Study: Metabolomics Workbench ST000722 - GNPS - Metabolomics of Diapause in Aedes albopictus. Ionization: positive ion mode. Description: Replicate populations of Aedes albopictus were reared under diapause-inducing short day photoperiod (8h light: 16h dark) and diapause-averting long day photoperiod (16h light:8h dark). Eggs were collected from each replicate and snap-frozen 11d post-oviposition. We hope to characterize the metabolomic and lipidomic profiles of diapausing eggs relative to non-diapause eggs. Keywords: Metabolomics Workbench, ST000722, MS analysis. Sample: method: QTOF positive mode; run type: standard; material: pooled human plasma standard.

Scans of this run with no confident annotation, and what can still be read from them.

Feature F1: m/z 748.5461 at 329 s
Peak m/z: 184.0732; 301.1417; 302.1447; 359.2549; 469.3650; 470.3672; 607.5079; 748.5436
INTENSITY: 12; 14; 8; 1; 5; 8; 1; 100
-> Probably PS O-34:1, C40H78NO9P, as [M+H]+. (p = 0.85).
Peaks: 184.0732: C5H15NO4P+; 469.3650: C24H54O6P+; 607.5079: C34H72O6P+; 748.5436: precursor

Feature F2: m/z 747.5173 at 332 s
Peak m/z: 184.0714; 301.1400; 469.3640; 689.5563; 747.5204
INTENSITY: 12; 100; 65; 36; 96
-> C40H76O10P+; most likely C40H75O10P as [M+H]+. No structure assigned. Class: Glycerophospholipids. A better scan would help confirm this. (p = 0.88).
Peaks: 301.1400: C11H26O7P+; 469.3640: C24H54O6P+; 747.5204: precursor

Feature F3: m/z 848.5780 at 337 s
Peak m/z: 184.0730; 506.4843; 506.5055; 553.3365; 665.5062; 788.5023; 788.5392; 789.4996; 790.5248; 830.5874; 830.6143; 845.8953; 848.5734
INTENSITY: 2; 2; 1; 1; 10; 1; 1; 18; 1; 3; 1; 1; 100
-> Probably PC 38:4;O, C46H84NO9P, as [M+Na]+. (p = 0.84).
Peaks: 789.4996: C43H75NaO9P+; 848.5734: precursor
